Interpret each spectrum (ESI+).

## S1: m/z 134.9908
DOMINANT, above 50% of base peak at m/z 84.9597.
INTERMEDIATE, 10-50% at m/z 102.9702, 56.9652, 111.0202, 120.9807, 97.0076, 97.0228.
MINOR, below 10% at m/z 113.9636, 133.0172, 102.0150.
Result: Likely inorganic or metal-containing ion. This scan alone may not settle the call. Elutes at 0.2 min.

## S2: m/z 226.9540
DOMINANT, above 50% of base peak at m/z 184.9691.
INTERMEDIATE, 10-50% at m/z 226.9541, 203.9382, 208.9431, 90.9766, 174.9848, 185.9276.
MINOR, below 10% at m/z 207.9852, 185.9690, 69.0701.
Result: Likely inorganic or metal-containing ion. Elutes at 0.2 min.

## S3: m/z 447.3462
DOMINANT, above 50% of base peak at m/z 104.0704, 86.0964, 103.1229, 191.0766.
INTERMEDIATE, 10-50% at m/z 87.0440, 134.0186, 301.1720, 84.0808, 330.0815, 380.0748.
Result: By mass alone: 104.0704 C4H10NO2+, 103.1229 C5H15N2+, 87.0440 C4H7O2+, 86.0964 C5H12N+, 84.0808 C5H10N+. Possible markers: 86.0964 (leucine or isoleucine immonium), 84.0808 (lysine or pipecolate immonium). Elutes at 0.2 min.

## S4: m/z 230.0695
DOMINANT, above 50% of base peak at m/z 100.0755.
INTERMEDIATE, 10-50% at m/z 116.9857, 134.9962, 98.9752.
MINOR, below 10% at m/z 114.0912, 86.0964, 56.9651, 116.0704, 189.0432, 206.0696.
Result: Tentative formulas, best first: C10H13KN3O+ 0.15. By mass alone: 116.0704 C5H10NO2+, 86.0964 C5H12N+. Elutes at 0.3 min.

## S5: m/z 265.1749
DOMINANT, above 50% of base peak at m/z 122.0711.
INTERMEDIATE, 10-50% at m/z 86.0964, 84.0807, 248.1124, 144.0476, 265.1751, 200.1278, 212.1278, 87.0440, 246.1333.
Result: Ion C11H25N2O5+, likely [M+H]+ of C11H24N2O5; structure open. Much of the strong signal is not assigned to this ion. Elutes at 0.3 min.

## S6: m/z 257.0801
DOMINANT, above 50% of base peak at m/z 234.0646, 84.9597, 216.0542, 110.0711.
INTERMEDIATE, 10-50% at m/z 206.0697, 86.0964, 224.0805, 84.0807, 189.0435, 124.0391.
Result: By mass alone: 86.0964 C5H12N+, 84.0807 C5H10N+. Possible markers: 86.0964 (leucine or isoleucine immonium), 84.0807 (lysine or pipecolate immonium). Elutes at 0.3 min.

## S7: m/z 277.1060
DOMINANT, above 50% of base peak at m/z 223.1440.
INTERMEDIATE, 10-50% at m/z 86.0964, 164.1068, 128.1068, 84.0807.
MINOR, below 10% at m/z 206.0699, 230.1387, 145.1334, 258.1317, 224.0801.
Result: By mass alone: 86.0964 C5H12N+, 84.0807 C5H10N+. Possible markers: 86.0964 (leucine or isoleucine immonium). Elutes at 0.3 min.

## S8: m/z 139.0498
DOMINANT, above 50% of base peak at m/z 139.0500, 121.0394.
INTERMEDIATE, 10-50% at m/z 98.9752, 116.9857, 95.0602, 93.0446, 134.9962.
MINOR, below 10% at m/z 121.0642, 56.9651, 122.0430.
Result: [M+H]+ of C6H6N2O2, probably Urocanic acid, O=C(O)C=Cc1cnc[nH]1. Class: Azoles. Elutes at 0.3 min.
Peak assignments: 139.0500 = C6H7N2O2+ precursor; 121.0394 = C6H5N2O+ loss of H2O; 95.0602 = C5H7N2+ loss of CO2; 93.0446 = C5H5N2+ loss of CH2O2
Structure candidates for C6H6N2O2 [M+H]+, most likely first: Urocanic acid, O=C(O)C=Cc1cnc[nH]1, p=0.81; other, p=0.19

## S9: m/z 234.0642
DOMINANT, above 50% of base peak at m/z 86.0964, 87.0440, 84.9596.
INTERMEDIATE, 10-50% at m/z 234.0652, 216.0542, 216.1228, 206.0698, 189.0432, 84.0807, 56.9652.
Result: Precursor loses H2O to 216.0542, CO to 206.0698, CH3NO to 189.0432. By mass alone: 87.0440 C4H7O2+, 86.0964 C5H12N+, 84.0807 C5H10N+. Possible markers: 86.0964 (leucine or isoleucine immonium), 84.0807 (lysine or pipecolate immonium). Elutes at 0.4 min.

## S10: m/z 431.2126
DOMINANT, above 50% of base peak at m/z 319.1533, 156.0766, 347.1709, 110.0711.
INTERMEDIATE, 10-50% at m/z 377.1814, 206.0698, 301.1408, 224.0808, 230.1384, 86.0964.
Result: Ion C18H31N4O8+, likely [M+H]+ of C18H30N4O8; structure open. Class: Carboxylic acids and derivatives. Elutes at 0.4 min.
Peak assignments: 377.1814 = C18H25N4O5+ loss of 3 H2O; 319.1533 = C16H21N3O4+•; 301.1408 = C13H21N2O6+; 230.1384 = C11H20NO4+; 224.0808 = C13H10N3O+; 156.0766 = C6H10N3O2+; 110.0711 = C5H8N3+; 86.0964 = C5H12N+
Structure candidates for C18H30N4O8 [M+H]+, most likely first: CC(C)CC(NCC(=O)C(O)C(O)C(O)CO)C(=O)NC(Cc1cnc[nH]1)C(=O)O (in silico), p=0.06; CCC(C)C(NCC(=O)C(O)C(O)C(O)CO)C(=O)NC(Cc1cnc[nH]1)C(=O)O (in silico), p=0.04; other, p=0.90

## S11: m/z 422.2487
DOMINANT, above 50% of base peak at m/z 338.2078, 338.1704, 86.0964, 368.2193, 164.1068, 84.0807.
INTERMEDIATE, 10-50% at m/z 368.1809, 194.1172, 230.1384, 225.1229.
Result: Ion C18H36N3O8+, likely [M+H]+ of C18H35N3O8; structure open. This scan alone may not settle the call. Elutes at 0.4 min.
Peak assignments: 368.2193 = C18H30N3O5+ loss of 3 H2O; 338.2078 = C17H28N3O4+ loss of CH8O4; 338.1704 = C16H24N3O5+ loss of C2H12O3; 230.1384 = C11H20NO4+; 225.1229 = C11H17N2O3+; 194.1172 = C11H16NO2+; 164.1068 = C10H14NO+; 86.0964 = C5H12N+; 84.0807 = C5H10N+

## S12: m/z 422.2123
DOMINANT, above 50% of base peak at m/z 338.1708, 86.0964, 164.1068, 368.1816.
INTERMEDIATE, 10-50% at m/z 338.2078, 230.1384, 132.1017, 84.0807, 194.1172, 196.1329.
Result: Ion C17H32N3O9+, likely [M+H]+ of C17H31N3O9; structure open. This scan alone may not settle the call. Elutes at 0.4 min.
Peak assignments: 368.1816 = C17H26N3O6+ loss of 3 H2O; 338.1708 = C16H24N3O5+ loss of CH8O4; 230.1384 = C11H20NO4+; 196.1329 = C11H18NO2+; 194.1172 = C11H16NO2+; 164.1068 = C10H14NO+; 132.1017 = C6H14NO2+; 86.0964 = C5H12N+; 84.0807 = C5H10N+

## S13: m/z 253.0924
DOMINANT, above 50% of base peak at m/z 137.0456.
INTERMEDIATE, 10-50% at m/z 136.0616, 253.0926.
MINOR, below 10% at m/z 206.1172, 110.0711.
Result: [M+H]+ of C10H12N4O4; a weak lead is Deoxyinosine, O=c1[nH]cnc2c1ncn2C1CC(O)C(CO)O1 or something close to it. Elutes at 0.4 min.
Peak assignments: 253.0926 = C10H13N4O4+ precursor; 137.0456 = C5H5N4O+
Structure candidates for C10H12N4O4 [M+H]+, most likely first: Deoxyinosine, O=c1[nH]cnc2c1ncn2C1CC(O)C(CO)O1, p=0.17; O=c1[nH]cnc2c1ncn2C1COC(CO)C1O, p=0.03; other, p=0.80

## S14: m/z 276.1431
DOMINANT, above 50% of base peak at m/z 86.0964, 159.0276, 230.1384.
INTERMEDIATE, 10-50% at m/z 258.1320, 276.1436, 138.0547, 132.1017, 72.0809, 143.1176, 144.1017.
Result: Composition C12H22NO6+; not identified further. This scan alone may not settle the call. Elutes at 0.4 min.
Peak assignments: 276.1436 = C12H22NO6+ precursor; 258.1320 = C12H20NO5+ loss of H2O; 230.1384 = C11H20NO4+ loss of CH2O2; 144.1017 = C7H14NO2+; 138.0547 = C7H8NO2+; 132.1017 = C6H14NO2+; 86.0964 = C5H12N+; 72.0809 = C4H10N+
Structure candidates for C12H23NO7 [M+H-H2O]+, most likely first: CC(C)CC(NC(C=O)C(O)C(O)C(O)CO)C(=O)O, p=0.23; CC(C)CC(NCC(=O)C(O)C(O)C(O)CO)C(=O)O, p=0.05; other, p=0.72

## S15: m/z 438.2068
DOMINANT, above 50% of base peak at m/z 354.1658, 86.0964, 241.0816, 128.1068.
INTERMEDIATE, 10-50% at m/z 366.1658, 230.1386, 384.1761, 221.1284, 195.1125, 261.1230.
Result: Ion C17H32N3O10+, likely [M+H]+ of C17H31N3O10; structure open. Elutes at 0.4 min.
Peak assignments: 384.1761 = C17H26N3O7+ loss of 3 H2O; 366.1658 = C17H24N3O6+ loss of H8O4; 354.1658 = C16H24N3O6+ loss of CH8O4; 261.1230 = C14H17N2O3+; 230.1386 = C11H20NO4+; 221.1284 = C12H17N2O2+; 195.1125 = C10H15N2O2+; 128.1068 = C7H14NO+; 86.0964 = C5H12N+

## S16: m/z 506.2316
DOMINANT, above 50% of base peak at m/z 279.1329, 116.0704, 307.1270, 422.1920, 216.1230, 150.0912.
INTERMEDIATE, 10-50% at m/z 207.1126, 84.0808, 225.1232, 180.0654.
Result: Tentative composition C21H36N3O11+. This scan alone may not settle the call. Elutes at 0.4 min.
Peak assignments: 422.1920 = C20H28N3O7+ loss of CH8O4; 279.1329 = C14H19N2O4+; 225.1232 = C11H17N2O3+; 216.1230 = C10H18NO4+; 207.1126 = C11H15N2O2+; 180.0654 = C9H10NO3+; 150.0912 = C9H12NO+; 116.0704 = C5H10NO2+; 84.0808 = C5H10N+

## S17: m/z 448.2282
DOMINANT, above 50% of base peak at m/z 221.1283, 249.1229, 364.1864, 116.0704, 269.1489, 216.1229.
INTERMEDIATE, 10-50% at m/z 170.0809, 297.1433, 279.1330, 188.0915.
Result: Ion C19H34N3O9+, likely [M+H]+ of C19H33N3O9; structure open. Elutes at 0.5 min.
Peak assignments: 364.1864 = C18H26N3O5+ loss of CH8O4; 297.1433 = C14H21N2O5+; 269.1489 = C13H21N2O4+; 221.1283 = C12H17N2O2+; 216.1229 = C10H18NO4+; 188.0915 = C8H14NO4+; 170.0809 = C8H12NO3+; 116.0704 = C5H10NO2+
Structure candidates for C19H33N3O9 [M+H]+, most likely first: CC(NC(=O)C(NCC(=O)C(O)C(O)C(O)CO)C(C)C)C(=O)N1CCCC1C(=O)O (in silico), p=0.18; other, p=0.82

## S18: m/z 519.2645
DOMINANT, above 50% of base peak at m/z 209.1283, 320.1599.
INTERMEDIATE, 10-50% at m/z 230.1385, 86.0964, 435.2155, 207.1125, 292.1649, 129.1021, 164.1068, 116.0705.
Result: By mass alone: 116.0705 C5H10NO2+, 86.0964 C5H12N+. Possible markers: 86.0964 (leucine or isoleucine immonium). Elutes at 0.5 min.

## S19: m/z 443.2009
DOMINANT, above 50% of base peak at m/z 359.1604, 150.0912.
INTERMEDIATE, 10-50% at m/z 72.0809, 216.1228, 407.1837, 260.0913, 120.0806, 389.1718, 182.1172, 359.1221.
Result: Ion C20H31N2O9+, likely [M+H]+ of C20H30N2O9; structure open. Class: Carboxylic acids and derivatives. Elutes at 0.5 min.
Peak assignments: 389.1718 = C20H25N2O6+ loss of 3 H2O; 359.1604 = C19H23N2O5+ loss of CH8O4; 359.1221 = C18H19N2O6+ loss of C2H12O3; 216.1228 = C10H18NO4+; 182.1172 = C10H16NO2+; 150.0912 = C9H12NO+; 120.0806 = C8H10N+; 72.0809 = C4H10N+
Structure candidates for C20H30N2O9 [M+H]+, most likely first: CC(C)C(NCC1(O)OCC(O)C(O)C1O)C(=O)NC(Cc1ccc(O)cc1)C(=O)O, p=0.10; CC(C)C(NCC(=O)C(O)C(O)C(O)CO)C(=O)NC(Cc1ccc(O)cc1)C(=O)O (in silico), p=0.06; other, p=0.84

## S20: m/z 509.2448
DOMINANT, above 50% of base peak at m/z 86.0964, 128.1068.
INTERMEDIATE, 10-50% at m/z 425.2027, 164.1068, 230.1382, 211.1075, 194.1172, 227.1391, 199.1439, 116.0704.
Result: Ion C20H37N4O11+, likely [M+H]+ of C20H36N4O11; structure open. Elutes at 0.5 min.
Peak assignments: 230.1382 = C11H20NO4+; 227.1391 = C11H19N2O3+; 211.1075 = C10H15N2O3+; 199.1439 = C10H19N2O2+; 194.1172 = C11H16NO2+; 164.1068 = C10H14NO+; 128.1068 = C7H14NO+; 116.0704 = C5H10NO2+; 86.0964 = C5H12N+
Structure candidates for C20H36N4O11 [M+H]+, most likely first: CC(C)CC(NCC(=O)C(O)C(O)C(O)CO)C(=O)NC(CC(N)=O)C(=O)NC(C(=O)O)C(C)O (in silico), p=0.11; other, p=0.89

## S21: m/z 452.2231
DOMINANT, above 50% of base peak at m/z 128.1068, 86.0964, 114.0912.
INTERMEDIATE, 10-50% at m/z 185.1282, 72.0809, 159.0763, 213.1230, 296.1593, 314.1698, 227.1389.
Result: Ion C18H34N3O10+, likely [M+H]+ of C18H33N3O10; structure open. Elutes at 0.5 min.
Peak assignments: 314.1698 = C14H24N3O5+; 227.1389 = C11H19N2O3+; 213.1230 = C10H17N2O3+; 185.1282 = C9H17N2O2+; 159.0763 = C6H11N2O3+; 128.1068 = C7H14NO+; 114.0912 = C6H12NO+; 86.0964 = C5H12N+; 72.0809 = C4H10N+

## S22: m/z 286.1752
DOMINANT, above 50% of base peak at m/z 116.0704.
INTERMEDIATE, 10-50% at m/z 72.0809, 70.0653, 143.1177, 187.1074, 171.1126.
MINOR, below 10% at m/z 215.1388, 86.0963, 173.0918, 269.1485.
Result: [M+H]+ of C13H23N3O4; a weak lead is Ala-Val-Pro, CC(N)C(=O)NC(C(=O)N1CCCC1C(=O)O)C(C)C or something close to it. Class: Carboxylic acids and derivatives. Elutes at 0.5 min.
Peak assignments: 269.1485 = C13H21N2O4+ loss of NH3; 215.1388 = C10H19N2O3+ loss of C3H5NO; 187.1074 = C8H15N2O3+ loss of C5H9NO; 173.0918 = C7H13N2O3+; 171.1126 = C8H15N2O2+; 143.1177 = C7H15N2O+; 116.0704 = C5H10NO2+; 86.0963 = C5H12N+; 72.0809 = C4H10N+; 70.0653 = C4H8N+
Structure candidates for C13H23N3O4 [M+H]+, most likely first: Ala-Val-Pro, CC(N)C(=O)NC(C(=O)N1CCCC1C(=O)O)C(C)C, p=0.32; Val-Ala-Pro, CC(NC(=O)C(N)C(C)C)C(=O)N1CCCC1C(=O)O, p=0.04; CC(C)CC(N)C(=O)NCC(=O)N1CCCC1C(=O)O, p=0.04; other, p=0.60

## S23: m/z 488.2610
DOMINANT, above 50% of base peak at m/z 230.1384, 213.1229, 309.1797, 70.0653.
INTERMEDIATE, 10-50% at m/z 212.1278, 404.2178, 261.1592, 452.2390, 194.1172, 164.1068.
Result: Ion C22H38N3O9+, likely [M+H]+ of C22H37N3O9; structure open. Elutes at 0.5 min.
Peak assignments: 452.2390 = C22H34N3O7+ loss of 2 H2O; 404.2178 = C21H30N3O5+ loss of CH8O4; 309.1797 = C16H25N2O4+; 261.1592 = C15H21N2O2+; 230.1384 = C11H20NO4+; 213.1229 = C10H17N2O3+; 212.1278 = C11H18NO3+; 194.1172 = C11H16NO2+; 164.1068 = C10H14NO+; 70.0653 = C4H8N+
Structure candidates for C22H37N3O9 [M+H]+, most likely first: CC(C)CC(NCC(=O)C(O)C(O)C(O)CO)C(=O)N1CCCC1C(=O)N1CCCC1C(=O)O (in silico), p=0.09; CCC(C)C(NCC(=O)C(O)C(O)C(O)CO)C(=O)N1CCCC1C(=O)N1CCCC1C(=O)O (in silico), p=0.05; other, p=0.86

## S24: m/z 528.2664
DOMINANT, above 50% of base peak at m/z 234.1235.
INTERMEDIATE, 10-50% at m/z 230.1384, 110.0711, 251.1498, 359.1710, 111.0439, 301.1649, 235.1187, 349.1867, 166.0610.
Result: Ion C23H38N5O9+, likely [M+H]+ of C23H37N5O9; structure open. Elutes at 0.5 min.
Peak assignments: 359.1710 = C17H27O8+; 234.1235 = C12H16N3O2+; 166.0610 = C7H8N3O2+; 111.0439 = C6H7O2+; 110.0711 = C5H8N3+
Structure candidates for C23H37N5O9 [M+H]+, most likely first: CC(C)CC(NCC(=O)C(O)C(O)C(O)CO)C(=O)NC(Cc1cnc[nH]1)C(=O)N1CCCC1C(=O)O (in silico), p=0.17; CCC(C)C(NCC(=O)C(O)C(O)C(O)CO)C(=O)NC(Cc1cnc[nH]1)C(=O)N1CCCC1C(=O)O (in silico), p=0.03; other, p=0.80

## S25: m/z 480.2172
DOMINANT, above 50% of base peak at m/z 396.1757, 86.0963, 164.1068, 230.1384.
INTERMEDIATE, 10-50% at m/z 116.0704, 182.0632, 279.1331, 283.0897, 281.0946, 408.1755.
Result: Ion C19H34N3O11+, likely [M+H]+ of C19H33N3O11; structure open. Elutes at 0.5 min.
Peak assignments: 408.1755 = C19H26N3O7+ loss of H8O4; 396.1757 = C18H26N3O7+ loss of CH8O4; 230.1384 = C11H20NO4+; 164.1068 = C10H14NO+; 116.0704 = C5H10NO2+; 86.0963 = C5H12N+

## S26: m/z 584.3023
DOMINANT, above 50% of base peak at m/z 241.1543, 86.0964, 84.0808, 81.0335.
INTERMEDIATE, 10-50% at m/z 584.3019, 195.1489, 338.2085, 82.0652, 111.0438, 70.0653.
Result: By mass alone: 86.0964 C5H12N+, 84.0808 C5H10N+, 82.0652 C5H8N+, 70.0653 C4H8N+. Possible markers: 86.0964 (leucine or isoleucine immonium), 84.0808 (lysine or pipecolate immonium), 70.0653 (proline immonium). Elutes at 0.6 min.

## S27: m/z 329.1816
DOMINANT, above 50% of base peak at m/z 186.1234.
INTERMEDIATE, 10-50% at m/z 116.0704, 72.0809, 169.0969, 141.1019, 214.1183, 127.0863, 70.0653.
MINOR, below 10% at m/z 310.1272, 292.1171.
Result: [M+H]+ of C14H24N4O5; a weak lead is Asn-Val-Pro, CC(C)C(NC(=O)C(N)CC(N)=O)C(=O)N1CCCC1C(=O)O or something close to it. Class: Carboxylic acids and derivatives. Elutes at 0.6 min.
Peak assignments: 214.1183 = C9H16N3O3+; 186.1234 = C8H16N3O2+; 169.0969 = C8H13N2O2+; 141.1019 = C7H13N2O+; 127.0863 = C6H11N2O+; 116.0704 = C5H10NO2+; 72.0809 = C4H10N+; 70.0653 = C4H8N+
Structure candidates for C14H24N4O5 [M+H]+, most likely first: Asn-Val-Pro, CC(C)C(NC(=O)C(N)CC(N)=O)C(=O)N1CCCC1C(=O)O, p=0.60; other, p=0.40

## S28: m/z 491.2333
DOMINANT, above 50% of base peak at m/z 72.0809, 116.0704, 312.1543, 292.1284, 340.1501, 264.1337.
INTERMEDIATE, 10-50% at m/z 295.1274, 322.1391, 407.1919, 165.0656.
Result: Tentative composition C20H35N4O10+. Elutes at 0.6 min.
Peak assignments: 340.1501 = C15H22N3O6+; 322.1391 = C17H22O6+•; 312.1543 = C14H22N3O5+; 295.1274 = C14H19N2O5+; 264.1337 = C13H18N3O3+; 165.0656 = C8H9N2O2+; 116.0704 = C5H10NO2+; 72.0809 = C4H10N+
Structure candidates for C20H34N4O10 [M+H]+, most likely first: CC(C)C(NC(=O)C(CC(N)=O)NCC(=O)C(O)C(O)C(O)CO)C(=O)N1CCCC1C(=O)O (in silico), p=0.15; other, p=0.85

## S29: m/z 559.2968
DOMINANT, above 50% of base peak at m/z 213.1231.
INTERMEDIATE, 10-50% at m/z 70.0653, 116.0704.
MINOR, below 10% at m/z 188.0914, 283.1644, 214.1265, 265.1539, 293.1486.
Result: Tentative formulas, best first: C25H43N4O10+ 0.10. By mass alone: 116.0704 C5H10NO2+, 70.0653 C4H8N+. Possible markers: 70.0653 (proline immonium). Elutes at 0.6 min.

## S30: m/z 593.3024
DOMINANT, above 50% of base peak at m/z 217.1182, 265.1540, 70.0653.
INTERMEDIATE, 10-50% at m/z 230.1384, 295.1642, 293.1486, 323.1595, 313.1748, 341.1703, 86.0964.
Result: By mass alone: 86.0964 C5H12N+, 70.0653 C4H8N+. Possible markers: 86.0964 (leucine or isoleucine immonium), 70.0653 (proline immonium). Elutes at 0.6 min.

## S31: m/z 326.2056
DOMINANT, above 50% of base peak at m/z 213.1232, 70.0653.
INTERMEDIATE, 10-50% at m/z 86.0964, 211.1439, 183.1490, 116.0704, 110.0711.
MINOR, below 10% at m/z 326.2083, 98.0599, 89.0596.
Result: [M+H]+ of C16H27N3O4; a weak lead is Ile-Pro-Pro, CCC(C)C(N)C(=O)N1CCCC1C(=O)N1CCCC1C(=O)O or something close to it. Class: Polypeptides. Elutes at 0.6 min.
Peak assignments: 326.2083 = C16H28N3O4+ precursor; 213.1232 = C10H17N2O3+; 211.1439 = C11H19N2O2+; 183.1490 = C10H19N2O+; 116.0704 = C5H10NO2+; 110.0711 = C5H8N3+; 98.0599 = C5H8NO+; 86.0964 = C5H12N+; 70.0653 = C4H8N+
Structure candidates for C16H27N3O4 [M+H]+, most likely first: Ile-Pro-Pro, CCC(C)C(N)C(=O)N1CCCC1C(=O)N1CCCC1C(=O)O, p=0.55; Leu-Pro-Pro, CC(C)CC(N)C(=O)N1CCCC1C(=O)N1CCCC1C(=O)O, p=0.13; other, p=0.32

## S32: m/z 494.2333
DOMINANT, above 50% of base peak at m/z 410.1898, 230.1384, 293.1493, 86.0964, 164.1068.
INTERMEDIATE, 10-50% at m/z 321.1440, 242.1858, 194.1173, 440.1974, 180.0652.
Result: Tentative composition C20H36N3O11+. Elutes at 0.6 min.
Peak assignments: 242.1858 = C12H24N3O2+; 230.1384 = C11H20NO4+; 194.1173 = C11H16NO2+; 180.0652 = C9H10NO3+; 164.1068 = C10H14NO+; 86.0964 = C5H12N+

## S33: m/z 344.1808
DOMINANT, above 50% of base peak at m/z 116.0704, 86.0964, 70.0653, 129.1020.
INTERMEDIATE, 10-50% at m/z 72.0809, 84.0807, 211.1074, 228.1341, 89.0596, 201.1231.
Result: [M+H]+ of C15H25N3O6; a weak lead is Asp-Leu-Pro, CC(C)CC(NC(=O)C(N)CC(=O)O)C(=O)N1CCCC1C(=O)O or something close to it. Class: Carboxylic acids and derivatives. Elutes at 0.6 min.
Peak assignments: 228.1341 = C10H18N3O3+; 211.1074 = C10H15N2O3+; 201.1231 = C9H17N2O3+; 129.1020 = C6H13N2O+; 116.0704 = C5H10NO2+; 89.0596 = C4H9O2+; 86.0964 = C5H12N+; 84.0807 = C5H10N+; 72.0809 = C4H10N+; 70.0653 = C4H8N+
Structure candidates for C15H25N3O6 [M+H]+, most likely first: Asp-Ile-Pro, CCC(C)C(NC(=O)C(N)CC(=O)O)C(=O)N1CCCC1C(=O)O, p=0.06; Asp-Leu-Pro, CC(C)CC(NC(=O)C(N)CC(=O)O)C(=O)N1CCCC1C(=O)O, p=0.04; other, p=0.90

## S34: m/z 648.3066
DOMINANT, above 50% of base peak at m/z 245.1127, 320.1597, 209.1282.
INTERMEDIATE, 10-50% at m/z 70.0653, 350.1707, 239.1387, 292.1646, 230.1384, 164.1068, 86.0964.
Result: Ion C27H46N5O13+, likely [M+H]+ of C27H45N5O13; structure open. Class: Carboxylic acids and derivatives. Elutes at 0.6 min.
Peak assignments: 350.1707 = C17H24N3O5+; 320.1597 = C16H22N3O4+; 292.1646 = C15H22N3O3+; 245.1127 = C10H17N2O5+; 239.1387 = C12H19N2O3+; 209.1282 = C11H17N2O2+; 164.1068 = C10H14NO+; 86.0964 = C5H12N+; 70.0653 = C4H8N+

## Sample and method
Organism or sample type: Homo sapiens
Instrument: Q Exactive
Study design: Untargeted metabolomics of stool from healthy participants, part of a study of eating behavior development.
Material: stool
Clinical group: healthy
Extract: ethanol-water (9:1)
Method: C18 RP-UHPLC, Q Exactive, positive mode
Study: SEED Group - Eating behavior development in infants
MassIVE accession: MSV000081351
